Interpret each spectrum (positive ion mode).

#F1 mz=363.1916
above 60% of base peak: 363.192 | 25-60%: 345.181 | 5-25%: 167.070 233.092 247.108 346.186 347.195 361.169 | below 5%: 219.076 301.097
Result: Tentative composition C19H27N2O5+. It comes off at 3.6 min.
Peak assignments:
m/z 167.070 C9H11O3+ loss of C10H16N2O2
m/z 219.076 C11H11N2O3+ loss of C8H16O2
m/z 233.092 C12H13N2O3+ loss of C7H14O2
m/z 247.108 C13H15N2O3+ loss of C6H12O2
m/z 345.181 C19H25N2O4+ loss of H2O
m/z 363.192 C19H27N2O5+ precursor

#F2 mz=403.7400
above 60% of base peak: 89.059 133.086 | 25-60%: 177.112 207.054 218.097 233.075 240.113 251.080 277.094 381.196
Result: Low-mass fragments fit 89.059 C4H9O2+. It comes off at 3.6 min.

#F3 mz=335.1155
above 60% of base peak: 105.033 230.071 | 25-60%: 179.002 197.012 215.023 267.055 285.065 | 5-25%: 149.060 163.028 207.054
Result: Reads as metal adduct ion. It comes off at 3.7 min.

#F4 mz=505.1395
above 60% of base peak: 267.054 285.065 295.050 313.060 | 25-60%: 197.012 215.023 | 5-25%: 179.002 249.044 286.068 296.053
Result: Formula candidates: C22H25N4O8S+ (score 0.11, explains 100%). It comes off at 3.7 min.

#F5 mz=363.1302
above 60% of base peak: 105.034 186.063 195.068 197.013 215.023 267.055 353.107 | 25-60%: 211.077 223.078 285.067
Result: Reads as calcium adduct ion (CaC18H27O3S+). It comes off at 3.7 min.

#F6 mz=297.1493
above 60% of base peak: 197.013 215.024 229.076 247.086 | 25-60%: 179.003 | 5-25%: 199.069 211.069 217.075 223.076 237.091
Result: Ion formula C19H21O3+; adduct and structure open. A better scan would help confirm this. Some main peaks are unassigned, so the spectrum may be mixed. It comes off at 3.8 min.

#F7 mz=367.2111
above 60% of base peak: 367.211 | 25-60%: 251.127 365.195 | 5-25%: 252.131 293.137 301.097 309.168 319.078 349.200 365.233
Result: C18H32NaO6+; most likely C18H32O6 as [M+Na]+. No structure assigned. A better scan would help confirm this. It comes off at 3.8 min.
Peak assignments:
m/z 251.127 C12H20NaO4+ loss of C6H12O2
m/z 293.137 C14H22NaO5+ loss of C4H10O
m/z 349.200 C18H30NaO5+ loss of H2O
m/z 367.211 C18H32NaO6+ precursor

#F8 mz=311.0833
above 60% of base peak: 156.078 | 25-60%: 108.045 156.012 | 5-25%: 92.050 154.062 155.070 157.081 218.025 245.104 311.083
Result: [M+H]+ of C12H14N4O4S, probably Sulfadimethoxine, COc1cc(NS(=O)(=O)c2ccc(N)cc2)nc(OC)n1. Class: Benzene and substituted derivatives. It comes off at 3.8 min.
Structure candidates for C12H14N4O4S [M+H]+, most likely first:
Sulfadimethoxine, COc1cc(NS(=O)(=O)c2ccc(N)cc2)nc(OC)n1 0.78
sulphamoprine, COc1cc(OC)nc(NS(=O)(=O)c2ccc(N)cc2)n1 0.09
Sulfadoxine, COc1ncnc(NS(=O)(=O)c2ccc(N)cc2)c1OC 0.05
none of these 0.08
Peak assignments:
m/z 92.050 C6H6N+ from *c1ccc(N)cc1
m/z 108.045 C6H6NO+
m/z 154.062 C6H8N3O2+ from *Nc1cc(OC)nc(OC)n1
m/z 155.070 C8H11O3+ loss of C4H4N4OS
m/z 156.012 C6H6NO2S+ from *S(=O)(=O)c1ccc(N)cc1
m/z 156.078 C6H10N3O2+ from *Nc1cc(OC)nc(OC)n1
m/z 245.104 C12H13N4O2+ loss of H2O2S
m/z 311.083 C12H15N4O4S+ precursor

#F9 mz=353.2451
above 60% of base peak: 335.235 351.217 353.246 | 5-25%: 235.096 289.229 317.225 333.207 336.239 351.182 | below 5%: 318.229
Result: C19H33N2O4+; most likely C19H32N2O4 as [M+H]+. No structure assigned. It comes off at 3.8 min.

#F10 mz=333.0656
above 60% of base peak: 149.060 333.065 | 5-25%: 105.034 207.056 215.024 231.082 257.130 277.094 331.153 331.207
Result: [M+Na]+ of C12H14N4O4S; a weak lead is Sulfadimethoxine, COc1cc(NS(=O)(=O)c2ccc(N)cc2)nc(OC)n1 or something close to it. A better scan would help confirm this. It comes off at 3.8 min.
Structure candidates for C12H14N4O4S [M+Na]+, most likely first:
Sulfadimethoxine, COc1cc(NS(=O)(=O)c2ccc(N)cc2)nc(OC)n1 0.23
none of these 0.77
Peak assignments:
m/z 105.034 C7H5O+
m/z 149.060 C9H9O2+ loss of C3H5N4NaO2S
m/z 333.065 C12H14N4NaO4S+ precursor

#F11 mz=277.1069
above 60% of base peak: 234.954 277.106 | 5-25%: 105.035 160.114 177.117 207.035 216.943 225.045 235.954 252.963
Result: Reads as inorganic or metal-containing ion. A better scan would help confirm this. It comes off at 3.9 min.

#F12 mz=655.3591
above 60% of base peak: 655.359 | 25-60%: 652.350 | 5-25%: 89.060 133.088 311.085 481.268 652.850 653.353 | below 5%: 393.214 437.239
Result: Low-mass fragments fit 89.060 C4H9O2+. It comes off at 3.9 min.

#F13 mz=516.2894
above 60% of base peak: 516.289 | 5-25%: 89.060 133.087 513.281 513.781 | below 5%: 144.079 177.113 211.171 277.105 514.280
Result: Low-mass fragments fit 89.060 C4H9O2+. It comes off at 3.9 min.

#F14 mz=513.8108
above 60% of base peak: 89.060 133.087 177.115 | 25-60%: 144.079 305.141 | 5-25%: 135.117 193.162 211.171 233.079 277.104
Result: Low-mass fragments fit 89.060 C4H9O2+. It comes off at 3.9 min.

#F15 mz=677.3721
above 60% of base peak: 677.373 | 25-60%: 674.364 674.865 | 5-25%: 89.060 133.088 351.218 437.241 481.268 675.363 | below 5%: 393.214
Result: Low-mass fragments fit 89.060 C4H9O2+. It comes off at 3.9 min.

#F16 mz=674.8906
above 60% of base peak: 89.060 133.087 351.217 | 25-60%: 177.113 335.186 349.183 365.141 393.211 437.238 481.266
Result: Low-mass fragments fit 89.060 C4H9O2+. It comes off at 3.9 min.

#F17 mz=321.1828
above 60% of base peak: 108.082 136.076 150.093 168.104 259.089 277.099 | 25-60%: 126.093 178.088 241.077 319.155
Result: Ion formula C17H25N2O4+; adduct and structure open. A better scan would help confirm this. It comes off at 3.9 min.

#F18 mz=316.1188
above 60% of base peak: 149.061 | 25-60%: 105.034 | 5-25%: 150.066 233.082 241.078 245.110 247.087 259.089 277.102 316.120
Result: C17H18NO5+; most likely C17H17NO5 as [M+H]+. No structure assigned. A better scan would help confirm this. It comes off at 4.0 min.
Peak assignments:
m/z 105.034 C7H5O+
m/z 149.061 C9H9O2+ loss of C8H9NO3
m/z 233.082 C13H13O4+ loss of C4H5NO
m/z 316.120 C17H18NO5+ precursor

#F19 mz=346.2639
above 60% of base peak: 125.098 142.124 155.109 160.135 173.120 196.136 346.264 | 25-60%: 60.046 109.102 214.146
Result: Low-mass fragments fit 160.135 C8H18NO2+, 142.124 C8H16NO+, 125.098 C8H13O+, 109.102 C8H13+, 60.046 C2H6NO+. It comes off at 4.0 min.

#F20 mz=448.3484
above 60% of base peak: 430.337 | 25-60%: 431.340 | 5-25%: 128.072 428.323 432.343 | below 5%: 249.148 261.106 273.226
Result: Ion formula C27H46NO4+; adduct and structure open. A better scan would help confirm this. It comes off at 4.0 min.

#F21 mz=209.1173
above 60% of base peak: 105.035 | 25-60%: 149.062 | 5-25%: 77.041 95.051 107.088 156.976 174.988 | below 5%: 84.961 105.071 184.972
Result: C12H17O3+; most likely C12H16O3 as [M+H]+. No structure assigned. A better scan would help confirm this. It comes off at 4.0 min.
Structure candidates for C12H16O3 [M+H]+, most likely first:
2-propoxyethyl benzoate, CCCOCCOC(=O)c1ccccc1 0.44
2-propan-2-yloxyethyl benzoate, CC(C)OCCOC(=O)c1ccccc1 0.15
none of these 0.41
Peak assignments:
m/z 95.051 C6H7O+ loss of C6H10O2
m/z 105.035 C7H5O+ loss of C5H12O2
m/z 105.071 C8H9+ loss of C4H8O3
m/z 149.062 C9H9O2+ loss of C3H8O

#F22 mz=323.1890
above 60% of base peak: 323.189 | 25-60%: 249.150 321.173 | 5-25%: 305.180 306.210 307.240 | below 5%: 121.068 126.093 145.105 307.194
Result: Mass differences fit H2O to 305.180. It comes off at 4.1 min.

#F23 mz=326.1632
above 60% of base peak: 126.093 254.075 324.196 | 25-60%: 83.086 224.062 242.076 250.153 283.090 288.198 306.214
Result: Low-mass fragments fit 83.086 C6H11+. It comes off at 4.1 min.

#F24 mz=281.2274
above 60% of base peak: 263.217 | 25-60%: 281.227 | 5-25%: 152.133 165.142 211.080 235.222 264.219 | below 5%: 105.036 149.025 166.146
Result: Mass differences fit H2O to 263.217, CH2O2 to 235.222. It comes off at 4.1 min.

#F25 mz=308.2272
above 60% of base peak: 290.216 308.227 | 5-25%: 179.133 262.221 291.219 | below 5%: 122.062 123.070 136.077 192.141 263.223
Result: Mass differences fit H2O to 290.216, CH2O2 to 262.221. It comes off at 4.2 min.

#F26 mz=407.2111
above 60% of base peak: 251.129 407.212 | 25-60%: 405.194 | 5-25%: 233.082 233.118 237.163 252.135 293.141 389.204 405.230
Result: Formula candidates: C20H31N4O3S+ (score 0.12, explains 93%). Mass differences fit H2O to 389.204. It comes off at 4.2 min.

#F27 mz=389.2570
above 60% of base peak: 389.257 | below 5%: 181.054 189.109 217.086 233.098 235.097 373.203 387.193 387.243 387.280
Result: Unknown. It comes off at 4.2 min.

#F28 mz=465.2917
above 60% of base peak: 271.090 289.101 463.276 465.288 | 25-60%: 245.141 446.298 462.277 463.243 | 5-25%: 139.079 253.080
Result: No annotation. It comes off at 4.3 min.

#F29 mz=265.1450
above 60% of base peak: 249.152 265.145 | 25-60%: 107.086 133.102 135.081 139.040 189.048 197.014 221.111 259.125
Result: Tentative composition C15H21O4+. Some main peaks are unassigned, so the spectrum may be mixed. It comes off at 4.3 min.

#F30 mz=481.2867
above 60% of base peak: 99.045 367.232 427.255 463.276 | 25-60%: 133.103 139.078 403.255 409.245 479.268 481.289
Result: Formula candidates: C24H41N4O4S+ (score 0.09, explains 95%). Mass differences fit H2O to 463.276, 3 H2O to 427.255. It comes off at 4.3 min.

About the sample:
Organism or sample type: Homo sapiens
MS platform: impact
This injection: method: C18 RP-UHPLC, positive mode, Bruker Maxis Impact; material: Urine
Title: SEED - Disease-associated microbial species, for disease diagnosis and preventionof Type I diabetes
